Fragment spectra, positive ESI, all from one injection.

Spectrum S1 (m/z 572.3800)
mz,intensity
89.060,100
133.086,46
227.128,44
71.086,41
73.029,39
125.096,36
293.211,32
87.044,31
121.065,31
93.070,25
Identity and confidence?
Fragments with one fitting formula: 93.070 C7H9+, 89.060 C4H9O2+, 87.044 C4H7O2+, 73.029 C3H5O2+, 71.086 C5H11+. Ranked ion formulas (unconfirmed): C30H54NO9+ 0.20. Elutes at 252 s.

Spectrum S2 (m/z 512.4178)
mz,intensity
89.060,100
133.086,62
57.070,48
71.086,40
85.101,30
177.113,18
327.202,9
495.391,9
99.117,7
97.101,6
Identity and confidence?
[M+NH4]+ of C26H54O8; a weak lead is Dodecylheptaglycol, CCCCCCCCCCCCOCCOCCOCCOCCOCCOCCOCCO or something close to it. Class: Organooxygen compounds. Elutes at 262 s.
Ranked candidates for C26H54O8 [M+NH4]+: Dodecylheptaglycol, CCCCCCCCCCCCOCCOCCOCCOCCOCCOCCOCCO (0.54); not listed (0.46)
Peaks: 57.070 C4H9+; 71.086 C5H11+; 85.101 C6H13+; 89.060 C4H9O2+; 97.101 C7H13+; 99.117 C7H15+; 177.113 C8H17O4+; 327.202 C14H31O8+; 495.391 C26H55O8+

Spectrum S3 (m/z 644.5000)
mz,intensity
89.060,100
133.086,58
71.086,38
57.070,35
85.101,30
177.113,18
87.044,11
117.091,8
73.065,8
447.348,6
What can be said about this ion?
Best ion formula, uncertain: C32H70NO11+. A better scan would help confirm this. Elutes at 263 s.
Ranked candidates for C32H66O11 [M+NH4]+: CCCCCCCCCCCCOCCOCCOCCOCCOCCOCCOCCOCCOCCOCCO (0.24); CC(C)CC(C)CC(CC(C)C)OCCOCCOCCOCCOCCOCCOCCOCCOCCOCCO (0.04); CCCCCCCCCCC(C)OCCOCCOCCOCCOCCOCCOCCOCCOCCOCCO (in silico) (0.03); not listed (0.69)
Peaks: 57.070 C4H9+; 71.086 C5H11+; 73.065 C4H9O+; 85.101 C6H13+; 87.044 C4H7O2+; 89.060 C4H9O2+; 117.091 C6H13O2+; 177.113 C8H17O4+

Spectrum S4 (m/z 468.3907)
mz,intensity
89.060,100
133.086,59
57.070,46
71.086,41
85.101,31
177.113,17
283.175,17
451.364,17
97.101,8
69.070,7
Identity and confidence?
[M+NH4]+ of C24H50O7; a weak lead is Hexaethylene glycol monododecyl ether, CCCCCCCCCCCCOCCOCCOCCOCCOCCOCCO or something close to it. Elutes at 263 s.
Ranked candidates for C24H50O7 [M+NH4]+: Hexaethylene glycol monododecyl ether, CCCCCCCCCCCCOCCOCCOCCOCCOCCOCCO (0.56); not listed (0.44)
Peaks: 57.070 C4H9+; 69.070 C5H9+; 71.086 C5H11+; 85.101 C6H13+; 97.101 C7H13+; 283.175 C12H27O7+; 451.364 C24H51O7+

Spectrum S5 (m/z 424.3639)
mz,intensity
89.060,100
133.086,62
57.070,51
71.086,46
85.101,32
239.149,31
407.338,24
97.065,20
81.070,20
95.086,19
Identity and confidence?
[M+NH4]+ of C22H46O6; a weak lead is Laureth-5, CCCCCCCCCCCCOCCOCCOCCOCCOCCO or something close to it. Class: Organooxygen compounds. Elutes at 266 s.
Ranked candidates for C22H46O6 [M+NH4]+: Laureth-5, CCCCCCCCCCCCOCCOCCOCCOCCOCCO (0.53); not listed (0.47)
Peaks: 57.070 C4H9+; 71.086 C5H11+; 81.070 C6H9+; 85.101 C6H13+; 95.086 C7H11+; 97.065 C6H9O+; 239.149 C10H23O6+; 407.338 C22H47O6+

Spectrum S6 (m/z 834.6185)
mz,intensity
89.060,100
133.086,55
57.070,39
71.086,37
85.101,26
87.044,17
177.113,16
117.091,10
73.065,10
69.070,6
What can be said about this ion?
Likely formula C41H84O15 ([M+NH4]+, ion C41H88NO15+). Class: Organooxygen compounds. Elutes at 268 s.
Ranked candidates for C41H84O15 [M+NH4]+: CCCCCCCCCCCCCOCCOCCOCCOCCOCCOCCOCCOCCOCCOCCOCCOCCOCCOCCO (0.28); CC(C)CCCCCCCCCCOCCOCCOCCOCCOCCOCCOCCOCCOCCOCCOCCOCCOCCOCCO (0.06); not listed (0.66)
Peaks: 57.070 C4H9+; 69.070 C5H9+; 71.086 C5H11+; 73.065 C4H9O+; 85.101 C6H13+; 87.044 C4H7O2+; 89.060 C4H9O2+; 117.091 C6H13O2+; 177.113 C8H17O4+

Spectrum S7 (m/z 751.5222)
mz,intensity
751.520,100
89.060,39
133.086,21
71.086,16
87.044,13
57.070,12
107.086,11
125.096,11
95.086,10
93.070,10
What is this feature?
Likely formula C37H76O13 ([M+Na]+, ion C37H76NaO13+). Class: Organooxygen compounds. This ion alone may not settle the call. Elutes at 270 s.
Peaks: 57.070 C4H9+; 71.086 C5H11+; 87.044 C4H7O2+; 89.060 C4H9O2+; 93.070 C7H9+; 95.086 C7H11+; 107.086 C8H11+; 751.520 C37H76NaO13+ (precursor)

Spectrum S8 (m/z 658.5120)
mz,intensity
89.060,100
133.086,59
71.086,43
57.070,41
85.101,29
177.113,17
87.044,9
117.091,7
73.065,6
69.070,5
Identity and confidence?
[M+NH4]+ of C33H68O11; a weak lead is C13-Alcohol-10-ethoxylate, CCCCCCCCCCCCCOCCOCCOCCOCCOCCOCCOCCOCCOCCOCCO or something close to it. Class: Organooxygen compounds. Elutes at 271 s.
Ranked candidates for C33H68O11 [M+NH4]+: C13-Alcohol-10-ethoxylate, CCCCCCCCCCCCCOCCOCCOCCOCCOCCOCCOCCOCCOCCOCCO (0.38); CC(C)CCCCCCCCCCOCCOCCOCCOCCOCCOCCOCCOCCOCCOCCO (0.04); not listed (0.58)
Peaks: 57.070 C4H9+; 69.070 C5H9+; 71.086 C5H11+; 73.065 C4H9O+; 85.101 C6H13+; 87.044 C4H7O2+; 89.060 C4H9O2+; 117.091 C6H13O2+; 177.113 C8H17O4+

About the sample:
Species: Homo sapiens
Mass spectrometer: Q Exactive
Time: day 7
Material: arm skin swab
Method: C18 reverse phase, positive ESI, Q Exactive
Extract: ethanol-water (9:1)
MassIVE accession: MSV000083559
